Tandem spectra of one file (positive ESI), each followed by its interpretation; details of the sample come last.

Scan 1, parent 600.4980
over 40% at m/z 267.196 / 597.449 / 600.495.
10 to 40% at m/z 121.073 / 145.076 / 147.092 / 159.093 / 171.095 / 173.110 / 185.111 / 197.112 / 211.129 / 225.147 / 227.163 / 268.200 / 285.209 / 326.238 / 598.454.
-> No confident formula. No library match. RT = 621 s

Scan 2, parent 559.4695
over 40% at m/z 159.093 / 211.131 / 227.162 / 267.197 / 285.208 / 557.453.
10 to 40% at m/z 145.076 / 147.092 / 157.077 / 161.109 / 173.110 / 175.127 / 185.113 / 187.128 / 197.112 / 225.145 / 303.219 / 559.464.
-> No confident formula. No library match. RT = 621 s

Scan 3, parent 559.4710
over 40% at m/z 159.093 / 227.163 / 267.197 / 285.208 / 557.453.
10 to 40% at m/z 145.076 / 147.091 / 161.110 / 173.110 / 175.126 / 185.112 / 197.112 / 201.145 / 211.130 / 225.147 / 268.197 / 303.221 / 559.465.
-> No confident formula. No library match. RT = 623 s

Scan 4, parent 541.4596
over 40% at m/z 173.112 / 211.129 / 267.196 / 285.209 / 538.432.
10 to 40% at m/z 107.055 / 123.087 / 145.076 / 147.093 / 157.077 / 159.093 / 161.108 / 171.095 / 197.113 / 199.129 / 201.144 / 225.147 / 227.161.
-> Low-mass fragments fit 161.108 C10H13N2+. Formula candidates: C31H61N2O5+ (score 0.08, explains 45%). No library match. RT = 623 s

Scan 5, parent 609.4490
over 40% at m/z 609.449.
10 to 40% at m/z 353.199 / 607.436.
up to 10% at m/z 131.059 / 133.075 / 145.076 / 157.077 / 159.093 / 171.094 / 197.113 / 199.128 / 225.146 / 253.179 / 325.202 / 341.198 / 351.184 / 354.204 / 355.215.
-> No confident formula. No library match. RT = 625 s

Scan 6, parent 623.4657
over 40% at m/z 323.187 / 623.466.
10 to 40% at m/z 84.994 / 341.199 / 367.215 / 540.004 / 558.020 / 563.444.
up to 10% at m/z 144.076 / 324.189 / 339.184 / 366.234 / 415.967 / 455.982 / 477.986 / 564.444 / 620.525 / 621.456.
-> Precursor loses C2H4O2 to 563.444. Low-mass fragments fit 144.076 C5H10N3O2+. No confident formula. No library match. RT = 627 s

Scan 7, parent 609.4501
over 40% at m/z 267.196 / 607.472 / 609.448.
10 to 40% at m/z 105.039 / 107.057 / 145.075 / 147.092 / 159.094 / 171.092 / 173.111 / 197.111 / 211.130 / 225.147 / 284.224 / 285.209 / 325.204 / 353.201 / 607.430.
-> Low-mass fragments fit 171.092 C11H11N2+. No confident formula. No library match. RT = 628 s

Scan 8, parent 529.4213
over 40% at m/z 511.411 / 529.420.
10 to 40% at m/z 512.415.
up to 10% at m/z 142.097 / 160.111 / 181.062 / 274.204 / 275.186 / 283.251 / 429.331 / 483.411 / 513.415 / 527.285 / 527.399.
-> Precursor loses H2O to 511.411. Low-mass fragments fit 142.097 C6H12N3O+. No confident formula. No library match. RT = 635 s

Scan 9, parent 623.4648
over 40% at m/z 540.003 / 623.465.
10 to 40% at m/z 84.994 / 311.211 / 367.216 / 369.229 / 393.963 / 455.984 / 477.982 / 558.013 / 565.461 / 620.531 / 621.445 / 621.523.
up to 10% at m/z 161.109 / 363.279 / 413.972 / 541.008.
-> No confident formula. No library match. RT = 638 s

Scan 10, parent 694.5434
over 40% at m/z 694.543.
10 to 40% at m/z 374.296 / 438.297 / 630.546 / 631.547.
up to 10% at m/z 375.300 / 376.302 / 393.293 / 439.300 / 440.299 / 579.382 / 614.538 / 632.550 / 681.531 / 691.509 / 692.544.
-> Likely inorganic or metal-containing ion. This scan alone may not settle the call. Confidence 0.76. RT = 645 s

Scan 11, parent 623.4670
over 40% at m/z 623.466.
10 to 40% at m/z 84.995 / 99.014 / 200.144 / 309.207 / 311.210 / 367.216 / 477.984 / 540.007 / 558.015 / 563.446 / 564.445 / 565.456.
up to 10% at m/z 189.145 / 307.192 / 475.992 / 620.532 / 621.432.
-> Precursor loses C2H4O2 to 563.446. No confident formula. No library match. RT = 653 s

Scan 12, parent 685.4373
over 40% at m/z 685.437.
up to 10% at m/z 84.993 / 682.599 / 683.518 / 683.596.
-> Ion formula C42H63NaO4P+; adduct and structure open. This ion alone may not settle the call. RT = 659 s

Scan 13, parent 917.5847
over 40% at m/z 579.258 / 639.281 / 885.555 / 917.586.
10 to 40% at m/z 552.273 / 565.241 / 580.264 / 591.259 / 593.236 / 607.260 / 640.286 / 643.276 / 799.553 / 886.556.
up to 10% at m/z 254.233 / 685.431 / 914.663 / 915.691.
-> Precursor loses CH4O to 885.555. No confident formula. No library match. RT = 662 s

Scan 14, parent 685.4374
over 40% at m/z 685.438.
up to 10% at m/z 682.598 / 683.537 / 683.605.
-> Ion formula C42H63NaO4P+; adduct and structure open. This ion alone may not settle the call. RT = 664 s

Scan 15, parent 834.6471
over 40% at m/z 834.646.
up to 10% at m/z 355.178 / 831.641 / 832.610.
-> Tentative composition C47H89NNaO9+. This ion alone may not settle the call. RT = 669 s

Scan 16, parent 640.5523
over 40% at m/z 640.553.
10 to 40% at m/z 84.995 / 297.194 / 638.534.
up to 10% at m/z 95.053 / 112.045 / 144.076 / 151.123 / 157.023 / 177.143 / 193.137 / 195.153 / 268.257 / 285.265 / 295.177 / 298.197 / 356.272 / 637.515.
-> Low-mass fragments fit 151.123 C9H15N2+, 144.076 C5H10N3O2+. No confident formula. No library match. RT = 674 s

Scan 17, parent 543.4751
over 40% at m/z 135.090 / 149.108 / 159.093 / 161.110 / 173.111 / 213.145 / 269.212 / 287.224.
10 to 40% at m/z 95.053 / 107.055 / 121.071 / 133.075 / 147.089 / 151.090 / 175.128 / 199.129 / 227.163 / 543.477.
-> Low-mass fragments fit 149.108 C9H13N2+. No confident formula. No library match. RT = 677 s

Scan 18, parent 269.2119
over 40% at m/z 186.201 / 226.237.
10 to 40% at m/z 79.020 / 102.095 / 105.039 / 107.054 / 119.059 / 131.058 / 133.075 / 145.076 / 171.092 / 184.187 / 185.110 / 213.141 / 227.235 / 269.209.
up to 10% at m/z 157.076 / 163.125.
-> No confident formula. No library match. RT = 679 s

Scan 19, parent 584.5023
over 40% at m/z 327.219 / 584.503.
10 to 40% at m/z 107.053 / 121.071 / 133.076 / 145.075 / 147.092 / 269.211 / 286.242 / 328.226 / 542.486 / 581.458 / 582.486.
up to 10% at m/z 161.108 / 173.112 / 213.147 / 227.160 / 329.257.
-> Low-mass fragments fit 161.108 C10H13N2+. No confident formula. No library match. RT = 680 s

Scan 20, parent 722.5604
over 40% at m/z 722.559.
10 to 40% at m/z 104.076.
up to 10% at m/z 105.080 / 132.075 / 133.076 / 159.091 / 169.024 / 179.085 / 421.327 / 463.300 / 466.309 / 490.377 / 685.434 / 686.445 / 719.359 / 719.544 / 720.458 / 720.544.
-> Low-mass fragments fit 169.024 C6H5N2O4+. No confident formula. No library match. RT = 688 s

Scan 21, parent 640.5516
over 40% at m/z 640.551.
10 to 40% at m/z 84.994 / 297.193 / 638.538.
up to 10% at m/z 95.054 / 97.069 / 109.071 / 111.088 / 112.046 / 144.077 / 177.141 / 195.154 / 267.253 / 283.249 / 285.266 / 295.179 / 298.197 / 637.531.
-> No confident formula. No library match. RT = 694 s

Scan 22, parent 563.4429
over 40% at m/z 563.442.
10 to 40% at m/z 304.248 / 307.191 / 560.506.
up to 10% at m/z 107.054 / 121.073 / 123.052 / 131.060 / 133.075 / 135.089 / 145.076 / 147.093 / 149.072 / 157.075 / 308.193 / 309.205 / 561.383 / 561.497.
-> No confident formula. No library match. RT = 695 s

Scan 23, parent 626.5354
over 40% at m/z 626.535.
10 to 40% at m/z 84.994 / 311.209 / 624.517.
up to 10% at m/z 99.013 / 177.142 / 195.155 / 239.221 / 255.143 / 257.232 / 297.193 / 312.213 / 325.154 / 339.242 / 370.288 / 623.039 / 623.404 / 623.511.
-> No confident formula. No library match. RT = 699 s

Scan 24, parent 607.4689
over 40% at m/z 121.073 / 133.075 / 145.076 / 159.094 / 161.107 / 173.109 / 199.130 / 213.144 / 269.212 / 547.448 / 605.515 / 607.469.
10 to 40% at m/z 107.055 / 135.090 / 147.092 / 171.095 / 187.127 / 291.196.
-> Tentative composition C38H64NaO4+. This scan alone may not settle the call. Much of the strong signal is not assigned to this ion. RT = 700 s

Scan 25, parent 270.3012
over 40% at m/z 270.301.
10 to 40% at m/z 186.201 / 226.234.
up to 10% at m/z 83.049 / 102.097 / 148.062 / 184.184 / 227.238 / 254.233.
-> No confident formula. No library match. RT = 701 s

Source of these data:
Sample origin: Sarcophyton glaucum
Acquired on: maXis
Study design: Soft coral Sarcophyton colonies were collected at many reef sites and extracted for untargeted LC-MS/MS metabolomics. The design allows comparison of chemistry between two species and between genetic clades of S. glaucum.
Material: soft coral tissue, dried
Latitude and longitude as deposited: 7.27 N, 134.53 E
Genotype: clade D
Extract: dichloromethane-methanol (1:1)
Method: C18 reverse phase, ESI positive, maXis
Data set: Sarcophyton coral samples from Palau
Accession: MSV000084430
